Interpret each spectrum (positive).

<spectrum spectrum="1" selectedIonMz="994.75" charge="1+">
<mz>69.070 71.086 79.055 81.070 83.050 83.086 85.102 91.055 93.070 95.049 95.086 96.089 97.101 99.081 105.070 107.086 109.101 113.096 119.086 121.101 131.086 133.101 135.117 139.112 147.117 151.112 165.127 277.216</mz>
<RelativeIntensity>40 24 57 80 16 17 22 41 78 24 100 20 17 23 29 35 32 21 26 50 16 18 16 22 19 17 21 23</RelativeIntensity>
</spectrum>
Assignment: Ion formula probably C57H102NO12+. Eluted at 525 s.

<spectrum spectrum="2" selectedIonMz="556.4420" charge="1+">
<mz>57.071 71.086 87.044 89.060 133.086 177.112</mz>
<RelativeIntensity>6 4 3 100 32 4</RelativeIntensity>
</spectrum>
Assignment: Fragments with one fitting formula: 89.060 C4H9O2+, 57.071 C4H9+. Eluted at 525 s.

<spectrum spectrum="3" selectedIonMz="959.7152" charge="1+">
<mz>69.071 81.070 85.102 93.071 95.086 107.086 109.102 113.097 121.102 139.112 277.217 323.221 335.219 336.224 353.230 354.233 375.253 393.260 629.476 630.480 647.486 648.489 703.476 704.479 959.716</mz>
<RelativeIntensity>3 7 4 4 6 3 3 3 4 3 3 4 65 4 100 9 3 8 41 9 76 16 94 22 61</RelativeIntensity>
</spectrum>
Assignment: Fragments with one fitting formula: 95.086 C7H11+, 81.070 C6H9+. Eluted at 529 s.

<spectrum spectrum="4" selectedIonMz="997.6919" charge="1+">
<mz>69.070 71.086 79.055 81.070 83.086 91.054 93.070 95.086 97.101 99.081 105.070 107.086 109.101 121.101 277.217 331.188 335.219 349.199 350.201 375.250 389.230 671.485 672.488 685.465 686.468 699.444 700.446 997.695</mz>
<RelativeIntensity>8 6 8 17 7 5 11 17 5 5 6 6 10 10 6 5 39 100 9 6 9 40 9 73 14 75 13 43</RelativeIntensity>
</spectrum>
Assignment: Fragments with one fitting formula: 121.101 C9H13+, 109.101 C8H13+, 107.086 C8H11+, 105.070 C8H9+, 95.086 C7H11+, 93.070 C7H9+, 83.086 C6H11+, 81.070 C6H9+, 79.055 C6H7+, 71.086 C5H11+, 69.070 C5H9+. Eluted at 532 s.

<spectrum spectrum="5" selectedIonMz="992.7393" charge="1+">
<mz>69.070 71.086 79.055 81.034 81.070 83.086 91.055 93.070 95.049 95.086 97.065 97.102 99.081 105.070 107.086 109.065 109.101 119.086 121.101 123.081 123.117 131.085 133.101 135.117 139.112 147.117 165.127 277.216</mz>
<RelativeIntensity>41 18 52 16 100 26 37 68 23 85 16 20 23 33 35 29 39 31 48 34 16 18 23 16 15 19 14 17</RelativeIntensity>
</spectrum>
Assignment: Fragments with one fitting formula: 147.117 C11H15+, 139.112 C9H15O+, 135.117 C10H15+, 133.101 C10H13+, 131.085 C10H11+, 123.117 C9H15+, 123.081 C8H11O+, 121.101 C9H13+, 119.086 C9H11+, 109.101 C8H13+, 109.065 C7H9O+, 107.086 C8H11+, 105.070 C8H9+, 99.081 C6H11O+, 97.102 C7H13+, 97.065 C6H9O+, 95.086 C7H11+, 95.049 C6H7O+, 93.070 C7H9+, 91.055 C7H7+, 83.086 C6H11+, 81.070 C6H9+, 81.034 C5H5O+, 79.055 C6H7+, 71.086 C5H11+, 69.070 C5H9+. Eluted at 532 s.

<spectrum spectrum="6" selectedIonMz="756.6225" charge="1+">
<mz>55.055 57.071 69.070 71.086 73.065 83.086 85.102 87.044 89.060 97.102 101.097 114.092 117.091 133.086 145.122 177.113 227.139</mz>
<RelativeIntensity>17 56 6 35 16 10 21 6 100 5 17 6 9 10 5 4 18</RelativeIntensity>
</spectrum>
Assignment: Fragments with one fitting formula: 117.091 C6H13O2+, 114.092 C6H12NO+, 101.097 C6H13O+, 97.102 C7H13+, 89.060 C4H9O2+, 87.044 C4H7O2+, 85.102 C6H13+, 83.086 C6H11+, 73.065 C4H9O+, 71.086 C5H11+, 69.070 C5H9+, 57.071 C4H9+, 55.055 C4H7+. Eluted at 533 s.

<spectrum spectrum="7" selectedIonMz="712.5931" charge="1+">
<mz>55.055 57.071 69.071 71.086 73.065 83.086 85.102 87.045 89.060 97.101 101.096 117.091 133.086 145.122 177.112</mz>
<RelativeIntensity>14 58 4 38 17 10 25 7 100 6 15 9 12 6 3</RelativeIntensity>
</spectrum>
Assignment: Fragments with one fitting formula: 145.122 C8H17O2+, 133.086 C6H13O3+, 117.091 C6H13O2+, 101.096 C6H13O+, 97.101 C7H13+, 89.060 C4H9O2+, 87.045 C4H7O2+, 85.102 C6H13+, 83.086 C6H11+, 73.065 C4H9O+, 71.086 C5H11+, 57.071 C4H9+, 55.055 C4H7+. Eluted at 535 s.

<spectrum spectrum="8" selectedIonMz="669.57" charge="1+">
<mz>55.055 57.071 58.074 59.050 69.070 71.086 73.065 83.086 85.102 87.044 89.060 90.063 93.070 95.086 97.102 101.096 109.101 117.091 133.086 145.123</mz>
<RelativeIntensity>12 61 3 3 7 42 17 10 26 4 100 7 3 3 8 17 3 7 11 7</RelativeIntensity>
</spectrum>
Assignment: Fragments with one fitting formula: 145.123 C8H17O2+, 117.091 C6H13O2+, 101.096 C6H13O+, 97.102 C7H13+, 89.060 C4H9O2+, 85.102 C6H13+, 83.086 C6H11+, 73.065 C4H9O+, 71.086 C5H11+, 69.070 C5H9+, 57.071 C4H9+, 55.055 C4H7+. Eluted at 537 s.

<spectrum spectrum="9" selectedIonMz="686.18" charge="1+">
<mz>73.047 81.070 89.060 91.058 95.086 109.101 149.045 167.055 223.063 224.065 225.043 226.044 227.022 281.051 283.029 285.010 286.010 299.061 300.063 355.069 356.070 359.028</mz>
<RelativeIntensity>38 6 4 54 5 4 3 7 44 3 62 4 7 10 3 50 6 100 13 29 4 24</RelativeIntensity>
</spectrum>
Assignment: Fragments with one fitting formula: 95.086 C7H11+, 81.070 C6H9+. Eluted at 540 s.

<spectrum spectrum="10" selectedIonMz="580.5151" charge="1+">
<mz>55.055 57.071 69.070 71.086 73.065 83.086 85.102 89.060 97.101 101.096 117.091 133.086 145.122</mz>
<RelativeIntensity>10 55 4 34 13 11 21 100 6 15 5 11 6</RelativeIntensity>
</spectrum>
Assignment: Fragments with one fitting formula: 117.091 C6H13O2+, 101.096 C6H13O+, 97.101 C7H13+, 89.060 C4H9O2+, 85.102 C6H13+, 83.086 C6H11+, 73.065 C4H9O+, 71.086 C5H11+, 57.071 C4H9+, 55.055 C4H7+. Eluted at 541 s.

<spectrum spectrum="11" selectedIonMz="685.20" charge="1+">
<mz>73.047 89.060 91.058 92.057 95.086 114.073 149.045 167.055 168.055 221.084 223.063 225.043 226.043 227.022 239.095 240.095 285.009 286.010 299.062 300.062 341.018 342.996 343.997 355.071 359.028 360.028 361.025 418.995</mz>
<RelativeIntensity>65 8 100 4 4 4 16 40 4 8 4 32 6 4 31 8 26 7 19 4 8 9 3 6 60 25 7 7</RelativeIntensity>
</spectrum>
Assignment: Reads as siloxane background ion. Estimated probability 0.95. Eluted at 545 s.

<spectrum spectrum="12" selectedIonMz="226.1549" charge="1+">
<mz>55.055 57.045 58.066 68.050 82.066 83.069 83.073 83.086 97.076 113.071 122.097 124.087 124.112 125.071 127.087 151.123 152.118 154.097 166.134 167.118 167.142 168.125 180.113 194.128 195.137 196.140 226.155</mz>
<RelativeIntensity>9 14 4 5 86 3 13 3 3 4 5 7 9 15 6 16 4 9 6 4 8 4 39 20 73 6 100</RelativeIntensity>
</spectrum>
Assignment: Fragments with one fitting formula: 166.134 C9H16N3+, 154.097 C7H12N3O+, 151.123 C9H15N2+, 124.112 C8H14N+, 124.087 C6H10N3+, 122.097 C8H12N+, 82.066 C5H8N+, 68.050 C4H6N+, 57.045 C2H5N2+, 55.055 C4H7+. Eluted at 547 s.

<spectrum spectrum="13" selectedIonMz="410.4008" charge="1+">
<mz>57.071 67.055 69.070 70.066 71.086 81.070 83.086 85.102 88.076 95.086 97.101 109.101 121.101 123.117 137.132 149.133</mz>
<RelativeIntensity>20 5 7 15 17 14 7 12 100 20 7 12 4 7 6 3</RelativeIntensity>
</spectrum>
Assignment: Fragments with one fitting formula: 137.132 C10H17+, 123.117 C9H15+, 109.101 C8H13+, 97.101 C7H13+, 95.086 C7H11+, 88.076 C4H10NO+, 85.102 C6H13+, 83.086 C6H11+, 81.070 C6H9+, 71.086 C5H11+, 70.066 C4H8N+, 69.070 C5H9+, 57.071 C4H9+. Eluted at 548 s.

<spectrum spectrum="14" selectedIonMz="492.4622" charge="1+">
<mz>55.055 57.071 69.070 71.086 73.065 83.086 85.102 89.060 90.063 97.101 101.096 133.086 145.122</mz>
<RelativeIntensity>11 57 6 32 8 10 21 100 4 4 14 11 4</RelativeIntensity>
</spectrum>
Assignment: Fragments with one fitting formula: 101.096 C6H13O+, 89.060 C4H9O2+, 85.102 C6H13+, 83.086 C6H11+, 73.065 C4H9O+, 71.086 C5H11+, 69.070 C5H9+, 57.071 C4H9+, 55.055 C4H7+. Eluted at 548 s.

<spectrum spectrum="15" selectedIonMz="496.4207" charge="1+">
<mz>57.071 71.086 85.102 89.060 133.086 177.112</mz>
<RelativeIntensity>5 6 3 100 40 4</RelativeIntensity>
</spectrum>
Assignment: Fragments with one fitting formula: 89.060 C4H9O2+, 71.086 C5H11+, 57.071 C4H9+. Eluted at 550 s.

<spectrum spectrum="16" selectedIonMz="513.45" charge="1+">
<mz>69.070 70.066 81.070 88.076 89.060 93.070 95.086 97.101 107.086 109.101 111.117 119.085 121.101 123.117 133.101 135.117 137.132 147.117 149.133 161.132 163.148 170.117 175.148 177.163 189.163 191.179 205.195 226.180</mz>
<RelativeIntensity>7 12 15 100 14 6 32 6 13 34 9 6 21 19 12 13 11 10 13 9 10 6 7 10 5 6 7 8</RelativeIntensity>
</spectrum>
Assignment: Fragments with one fitting formula: 163.148 C12H19+, 161.132 C12H17+, 149.133 C11H17+, 147.117 C11H15+, 137.132 C10H17+, 135.117 C10H15+, 133.101 C10H13+, 123.117 C9H15+, 121.101 C9H13+, 119.085 C9H11+, 111.117 C8H15+, 109.101 C8H13+, 107.086 C8H11+, 97.101 C7H13+, 95.086 C7H11+, 93.070 C7H9+, 89.060 C4H9O2+, 88.076 C4H10NO+, 81.070 C6H9+, 70.066 C4H8N+, 69.070 C5H9+. Eluted at 551 s.

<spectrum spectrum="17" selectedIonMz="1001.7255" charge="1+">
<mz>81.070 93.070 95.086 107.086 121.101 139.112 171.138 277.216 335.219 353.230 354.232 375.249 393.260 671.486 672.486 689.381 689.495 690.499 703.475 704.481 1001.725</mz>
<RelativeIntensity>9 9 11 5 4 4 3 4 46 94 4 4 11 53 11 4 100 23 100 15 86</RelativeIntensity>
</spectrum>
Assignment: Fragments with one fitting formula: 95.086 C7H11+, 93.070 C7H9+, 81.070 C6H9+. Eluted at 552 s.

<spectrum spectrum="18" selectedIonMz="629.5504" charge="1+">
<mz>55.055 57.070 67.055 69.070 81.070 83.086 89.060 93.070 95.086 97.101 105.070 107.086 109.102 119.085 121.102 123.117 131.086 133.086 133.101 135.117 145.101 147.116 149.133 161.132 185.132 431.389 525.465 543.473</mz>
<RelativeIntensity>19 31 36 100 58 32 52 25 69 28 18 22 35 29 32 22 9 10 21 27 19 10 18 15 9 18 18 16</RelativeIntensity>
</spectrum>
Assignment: Fragments with one fitting formula: 161.132 C12H17+, 149.133 C11H17+, 147.116 C11H15+, 145.101 C11H13+, 135.117 C10H15+, 133.101 C10H13+, 131.086 C10H11+, 123.117 C9H15+, 121.102 C9H13+, 119.085 C9H11+, 109.102 C8H13+, 107.086 C8H11+, 105.070 C8H9+, 97.101 C7H13+, 95.086 C7H11+, 93.070 C7H9+, 89.060 C4H9O2+, 83.086 C6H11+, 81.070 C6H9+, 69.070 C5H9+, 67.055 C5H7+, 57.070 C4H9+, 55.055 C4H7+. Eluted at 552 s.

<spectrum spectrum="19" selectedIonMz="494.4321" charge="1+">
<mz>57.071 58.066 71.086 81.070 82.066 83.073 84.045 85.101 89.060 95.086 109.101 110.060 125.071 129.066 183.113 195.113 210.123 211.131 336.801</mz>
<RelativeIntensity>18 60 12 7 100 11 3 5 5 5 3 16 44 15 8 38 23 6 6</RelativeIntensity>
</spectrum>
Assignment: Fragments with one fitting formula: 129.066 C5H9N2O2+, 110.060 C6H8NO+, 95.086 C7H11+, 89.060 C4H9O2+, 82.066 C5H8N+, 81.070 C6H9+, 71.086 C5H11+, 58.066 C3H8N+, 57.071 C4H9+. Eluted at 553 s.

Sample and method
Species: Euphorbiaceae
Instrument: Q-Exactive Plus
Preparation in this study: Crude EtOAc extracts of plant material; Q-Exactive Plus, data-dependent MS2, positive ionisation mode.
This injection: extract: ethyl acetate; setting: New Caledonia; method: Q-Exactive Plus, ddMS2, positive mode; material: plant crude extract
Project: New Caledonian Euphorbiaceae part1
Tags: euphorbiaceae, new-caledonia
